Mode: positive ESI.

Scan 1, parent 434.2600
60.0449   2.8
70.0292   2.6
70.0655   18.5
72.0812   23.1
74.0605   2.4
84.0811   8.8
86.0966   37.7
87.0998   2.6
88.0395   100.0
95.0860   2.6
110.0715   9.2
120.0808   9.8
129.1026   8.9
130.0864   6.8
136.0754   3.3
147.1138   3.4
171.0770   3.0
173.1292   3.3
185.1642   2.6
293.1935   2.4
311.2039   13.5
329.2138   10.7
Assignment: Best ion formula, uncertain: C18H36N5O7+. This ion alone may not settle the call. RT = 152 s.
Peak assignments: 70.0655 = C4H8N+; 72.0812 = C4H10N+; 84.0811 = C5H10N+; 86.0966 = C5H12N+; 88.0395 = C3H6NO2+; 110.0715 = C5H8N3+; 120.0808 = C8H10N+; 129.1026 = C6H13N2O+; 130.0864 = C6H12NO2+

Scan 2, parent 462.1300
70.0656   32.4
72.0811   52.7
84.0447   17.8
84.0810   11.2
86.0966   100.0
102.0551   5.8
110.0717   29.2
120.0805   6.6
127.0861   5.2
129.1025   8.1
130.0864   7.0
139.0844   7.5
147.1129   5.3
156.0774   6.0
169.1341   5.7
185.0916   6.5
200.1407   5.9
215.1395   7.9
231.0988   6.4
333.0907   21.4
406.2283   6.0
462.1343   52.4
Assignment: Fragments with one fitting formula: 169.1341 C9H17N2O+, 147.1129 C6H15N2O2+, 129.1025 C6H13N2O+, 120.0805 C8H10N+, 102.0551 C4H8NO2+, 86.0966 C5H12N+, 84.0810 C5H10N+, 84.0447 C4H6NO+, 72.0811 C4H10N+, 70.0656 C4H8N+. Commonly read as 86.0966 (leucine or isoleucine immonium), 84.0447 (glutamate or glutamine fragment), 70.0656 (proline immonium), though other structures fit. Ranked ion formulas (unconfirmed): C24H20N3O7+ (score 0.16, explains 93%). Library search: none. RT = 137 s

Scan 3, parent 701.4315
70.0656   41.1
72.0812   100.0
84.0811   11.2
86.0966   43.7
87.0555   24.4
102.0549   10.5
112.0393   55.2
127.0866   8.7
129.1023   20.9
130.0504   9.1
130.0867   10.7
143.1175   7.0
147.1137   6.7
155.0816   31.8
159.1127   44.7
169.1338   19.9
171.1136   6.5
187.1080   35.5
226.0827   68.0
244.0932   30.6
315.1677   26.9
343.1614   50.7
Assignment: Fragments with one fitting formula: 130.0867 C6H12NO2+, 130.0504 C5H8NO3+, 112.0393 C5H6NO2+, 102.0549 C4H8NO2+, 87.0555 C3H7N2O+, 86.0966 C5H12N+, 84.0811 C5H10N+, 72.0812 C4H10N+, 70.0656 C4H8N+. Commonly read as 86.0966 (leucine or isoleucine immonium), 70.0656 (proline immonium), though other structures fit. Formula: undetermined. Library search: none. RT = 147 s

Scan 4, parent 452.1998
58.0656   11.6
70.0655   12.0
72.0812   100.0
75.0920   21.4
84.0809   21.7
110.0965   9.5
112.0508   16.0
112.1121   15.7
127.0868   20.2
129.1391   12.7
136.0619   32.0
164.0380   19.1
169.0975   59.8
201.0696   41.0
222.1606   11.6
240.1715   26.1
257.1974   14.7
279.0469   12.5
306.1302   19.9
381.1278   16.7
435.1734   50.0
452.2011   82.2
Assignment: Best ion formula, uncertain: C17H34N5O5S2+. This ion alone may not settle the call. RT = 20 s.
Peak assignments: 58.0656 = C3H8N+; 70.0655 = C4H8N+; 72.0812 = C4H10N+; 75.0920 = C3H11N2+; 84.0809 = C5H10N+; 110.0965 = C7H12N+; 112.0508 = C4H6N3O+; 112.1121 = C7H14N+; 127.0868 = C6H11N2O+; 129.1391 = C7H17N2+; 136.0619 = C5H6N5+; 164.0380 = C5H10NO3S+; 169.0975 = C8H13N2O2+; 222.1606 = C12H20N3O+; 240.1715 = C12H22N3O2+; 257.1974 = C12H25N4O2+; 279.0469 = C9H15N2O4S2+; 306.1302 = C12H24N3O2S2+; 381.1278 = C13H25N4O5S2+ (loss of C4H9N); 435.1734 = C17H31N4O5S2+ (loss of NH3); 452.2011 = C17H34N5O5S2+ (precursor)

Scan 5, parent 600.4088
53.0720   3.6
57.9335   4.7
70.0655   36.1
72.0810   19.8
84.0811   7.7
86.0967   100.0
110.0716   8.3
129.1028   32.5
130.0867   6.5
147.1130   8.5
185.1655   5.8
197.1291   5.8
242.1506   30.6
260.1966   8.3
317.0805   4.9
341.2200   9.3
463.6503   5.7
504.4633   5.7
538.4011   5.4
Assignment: Likely formula C28H53N7O7 ([M+H]+, ion C28H54N7O7+). RT = 135 s.
Peak assignments: 70.0655 = C4H8N+; 72.0810 = C4H10N+; 84.0811 = C5H10N+; 86.0967 = C5H12N+; 110.0716 = C5H8N3+; 129.1028 = C6H13N2O+; 130.0867 = C6H12NO2+; 147.1130 = C6H15N2O2+; 185.1655 = C10H21N2O+; 197.1291 = C10H17N2O2+; 242.1506 = C11H20N3O3+; 260.1966 = C12H26N3O3+; 317.0805 = C20H13O4+; 341.2200 = C16H29N4O4+
Candidates for C28H53N7O7 [M+H]+, with the chance of each: 0.11 CCC(C)C(NC(=O)C(CCCCN)NC(=O)C(N)CC(C)C)C(=O)NC(C(=O)NC(CCC(N)=O)C(=O)O)C(C)C; 0.08 CCC(C)C(N)C(=O)NC(CCC(N)=O)C(=O)NC(C(=O)NC(C(=O)NC(CCCCN)C(=O)O)C(C)CC)C(C)C (in silico); 0.81 none of these

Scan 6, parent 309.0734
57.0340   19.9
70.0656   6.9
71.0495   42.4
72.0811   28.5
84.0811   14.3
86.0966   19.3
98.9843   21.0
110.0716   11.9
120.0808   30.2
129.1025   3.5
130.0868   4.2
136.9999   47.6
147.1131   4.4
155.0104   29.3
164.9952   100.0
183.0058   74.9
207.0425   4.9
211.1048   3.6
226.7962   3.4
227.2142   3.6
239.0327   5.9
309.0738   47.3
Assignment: Fragments with one fitting formula: 120.0808 C8H10N+, 86.0966 C5H12N+, 84.0811 C5H10N+, 72.0811 C4H10N+, 71.0495 C4H7O+, 70.0656 C4H8N+, 57.0340 C3H5O+. Commonly read as 120.0808 (phenylalanine immonium), 86.0966 (leucine or isoleucine immonium), though other structures fit. Formula: undetermined. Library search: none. RT = 60 s

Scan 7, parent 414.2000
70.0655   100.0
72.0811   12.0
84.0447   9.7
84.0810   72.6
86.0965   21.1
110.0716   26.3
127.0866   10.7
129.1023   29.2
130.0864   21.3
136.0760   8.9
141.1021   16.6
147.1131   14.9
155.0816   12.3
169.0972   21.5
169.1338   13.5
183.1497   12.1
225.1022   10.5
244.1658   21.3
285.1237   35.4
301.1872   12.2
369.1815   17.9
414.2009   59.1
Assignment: Fragments with one fitting formula: 147.1131 C6H15N2O2+, 136.0760 C8H10NO+, 86.0965 C5H12N+, 84.0810 C5H10N+, 84.0447 C4H6NO+, 72.0811 C4H10N+, 70.0655 C4H8N+. Commonly read as 86.0965 (leucine or isoleucine immonium), 84.0810 (lysine or pipecolate immonium), 70.0655 (proline immonium), though other structures fit. Formula: undetermined. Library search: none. RT = 25 s

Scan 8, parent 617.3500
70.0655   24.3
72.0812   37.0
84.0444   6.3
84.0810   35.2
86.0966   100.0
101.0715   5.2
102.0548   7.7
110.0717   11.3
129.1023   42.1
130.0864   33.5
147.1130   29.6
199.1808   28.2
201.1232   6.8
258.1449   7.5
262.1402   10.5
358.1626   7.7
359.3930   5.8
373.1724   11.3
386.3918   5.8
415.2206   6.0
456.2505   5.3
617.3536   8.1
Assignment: Best ion formula, uncertain: C27H49N6O10+. RT = 31 s.
Peak assignments: 70.0655 = C4H8N+; 72.0812 = C4H10N+; 84.0444 = C4H6NO+; 84.0810 = C5H10N+; 86.0966 = C5H12N+; 101.0715 = C4H9N2O+; 102.0548 = C4H8NO2+; 110.0717 = C5H8N3+; 129.1023 = C6H13N2O+; 130.0864 = C6H12NO2+; 147.1130 = C6H15N2O2+; 199.1808 = C11H23N2O+; 201.1232 = C9H17N2O3+; 258.1449 = C11H20N3O4+; 262.1402 = C10H20N3O5+; 358.1626 = C15H24N3O7+; 373.1724 = C15H25N4O7+; 415.2206 = C18H31N4O7+; 456.2505 = C25H34N3O5+; 617.3536 = C27H49N6O10+ (precursor)

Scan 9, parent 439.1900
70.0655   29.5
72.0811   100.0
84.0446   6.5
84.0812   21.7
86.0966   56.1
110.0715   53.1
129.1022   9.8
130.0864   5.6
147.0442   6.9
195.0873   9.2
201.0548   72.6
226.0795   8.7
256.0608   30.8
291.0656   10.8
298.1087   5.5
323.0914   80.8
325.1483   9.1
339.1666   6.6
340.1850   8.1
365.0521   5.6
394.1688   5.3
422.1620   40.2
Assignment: Fragments with one fitting formula: 86.0966 C5H12N+, 84.0812 C5H10N+, 84.0446 C4H6NO+, 72.0811 C4H10N+, 70.0655 C4H8N+. Commonly read as 86.0966 (leucine or isoleucine immonium), 84.0812 (lysine or pipecolate immonium), 70.0655 (proline immonium), though other structures fit. Formula: undetermined. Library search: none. RT = 133 s

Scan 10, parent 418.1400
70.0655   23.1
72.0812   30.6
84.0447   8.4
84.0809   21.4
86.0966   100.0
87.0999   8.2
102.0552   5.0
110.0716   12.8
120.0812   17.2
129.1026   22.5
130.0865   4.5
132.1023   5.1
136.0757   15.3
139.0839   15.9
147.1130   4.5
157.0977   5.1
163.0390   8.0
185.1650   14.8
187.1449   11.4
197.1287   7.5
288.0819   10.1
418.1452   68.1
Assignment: Fragments with one fitting formula: 132.1023 C6H14NO2+, 129.1026 C6H13N2O+, 120.0812 C8H10N+, 102.0552 C4H8NO2+, 86.0966 C5H12N+, 84.0809 C5H10N+, 84.0447 C4H6NO+, 72.0812 C4H10N+, 70.0655 C4H8N+. Commonly read as 120.0812 (phenylalanine immonium), 86.0966 (leucine or isoleucine immonium), 84.0809 (lysine or pipecolate immonium), though other structures fit. Ranked ion formulas (unconfirmed): C23H20N3O5+ (score 0.32, explains 86%). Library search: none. RT = 149 s

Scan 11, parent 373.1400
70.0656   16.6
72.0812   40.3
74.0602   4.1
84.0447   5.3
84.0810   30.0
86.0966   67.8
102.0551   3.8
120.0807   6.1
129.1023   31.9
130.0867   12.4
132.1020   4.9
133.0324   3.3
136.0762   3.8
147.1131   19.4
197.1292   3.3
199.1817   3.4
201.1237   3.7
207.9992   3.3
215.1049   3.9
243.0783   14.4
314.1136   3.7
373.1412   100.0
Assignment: Fragments with one fitting formula: 147.1131 C6H15N2O2+, 136.0762 C8H10NO+, 130.0867 C6H12NO2+, 120.0807 C8H10N+, 102.0551 C4H8NO2+, 86.0966 C5H12N+, 84.0810 C5H10N+, 84.0447 C4H6NO+, 74.0602 C3H8NO+, 72.0812 C4H10N+, 70.0656 C4H8N+. Commonly read as 86.0966 (leucine or isoleucine immonium), 84.0810 (lysine or pipecolate immonium), 70.0656 (proline immonium), though other structures fit. Formula: undetermined. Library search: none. RT = 124 s

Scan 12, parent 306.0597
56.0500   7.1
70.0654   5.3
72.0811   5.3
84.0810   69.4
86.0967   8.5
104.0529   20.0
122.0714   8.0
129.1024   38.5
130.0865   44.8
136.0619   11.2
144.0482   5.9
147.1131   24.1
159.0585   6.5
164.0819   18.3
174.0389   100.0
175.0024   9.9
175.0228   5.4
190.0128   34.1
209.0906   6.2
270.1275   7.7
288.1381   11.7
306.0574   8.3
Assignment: Tentatively Adenosine, Nc1ncnc2c1ncn2C1OC(CO)C(O)C1O (C10H13N5O4, [M+K]+). This ion alone may not settle the call. RT = 22 s.
Peak assignments: 56.0500 = C3H6N+; 70.0654 = C4H8N+; 72.0811 = C4H10N+; 84.0810 = C5H10N+; 122.0714 = C6H8N3+; 130.0865 = C6H12NO2+; 136.0619 = C5H6N5+; 164.0819 = C8H10N3O+; 306.0574 = C10H13KN5O4+ (precursor)

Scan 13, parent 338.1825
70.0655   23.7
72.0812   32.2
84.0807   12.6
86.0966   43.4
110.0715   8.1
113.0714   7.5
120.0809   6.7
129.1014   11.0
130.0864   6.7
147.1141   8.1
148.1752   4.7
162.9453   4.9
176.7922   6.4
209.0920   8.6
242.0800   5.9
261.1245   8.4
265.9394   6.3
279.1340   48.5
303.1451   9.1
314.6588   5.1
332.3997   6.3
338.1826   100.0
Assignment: Likely formula C15H23N5O4 ([M+H]+, ion C15H24N5O4+). A better scan would help confirm this. RT = 123 s.
Peak assignments: 70.0655 = C4H8N+; 72.0812 = C4H10N+; 84.0807 = C5H10N+; 86.0966 = C5H12N+; 110.0715 = C5H8N3+; 113.0714 = C5H9N2O+; 120.0809 = C8H10N+; 130.0864 = C6H12NO2+; 209.0920 = C10H13N2O3+; 242.0800 = C12H10N4O2+•; 261.1245 = C14H17N2O3+ (loss of CH7N3O); 279.1340 = C14H19N2O4+ (loss of CH5N3); 303.1451 = C15H19N4O3+ (loss of H2O + NH3); 338.1826 = C15H24N5O4+ (precursor)
Candidates for C15H23N5O4 [M+H]+, with the chance of each: 0.17 COC(=O)C(C)NC(=O)C(Cc1cnc[nH]1)NC(=O)C1CCCN1 (in silico); 0.83 none of these

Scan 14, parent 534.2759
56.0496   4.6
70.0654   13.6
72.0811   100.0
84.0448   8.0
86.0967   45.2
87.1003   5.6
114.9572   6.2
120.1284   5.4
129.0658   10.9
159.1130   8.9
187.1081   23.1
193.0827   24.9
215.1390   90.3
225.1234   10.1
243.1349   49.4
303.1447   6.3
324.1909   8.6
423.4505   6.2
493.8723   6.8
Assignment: Fragments with one fitting formula: 129.0658 C5H9N2O2+, 86.0967 C5H12N+, 84.0448 C4H6NO+, 72.0811 C4H10N+, 70.0654 C4H8N+. Commonly read as 86.0967 (leucine or isoleucine immonium), though other structures fit. Formula: undetermined. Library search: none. RT = 43 s

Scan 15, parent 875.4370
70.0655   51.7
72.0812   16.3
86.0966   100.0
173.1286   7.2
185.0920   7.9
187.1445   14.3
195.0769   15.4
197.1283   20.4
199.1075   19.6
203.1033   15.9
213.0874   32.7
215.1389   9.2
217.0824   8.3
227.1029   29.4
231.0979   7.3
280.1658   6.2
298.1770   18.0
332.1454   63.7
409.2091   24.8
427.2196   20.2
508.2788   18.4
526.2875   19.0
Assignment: Fragments with one fitting formula: 86.0966 C5H12N+, 72.0812 C4H10N+, 70.0655 C4H8N+. Commonly read as 86.0966 (leucine or isoleucine immonium), 70.0655 (proline immonium), though other structures fit. Formula: undetermined. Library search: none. RT = 155 s

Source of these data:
Source: Mus musculus
MS platform: Q Exactive
Preparation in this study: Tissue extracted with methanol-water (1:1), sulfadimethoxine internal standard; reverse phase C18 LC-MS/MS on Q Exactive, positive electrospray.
Material: caecum
Method: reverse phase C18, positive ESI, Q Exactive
Extract: methanol-water (1:1)
Title: ABX 3D Mouse Plates 1-16
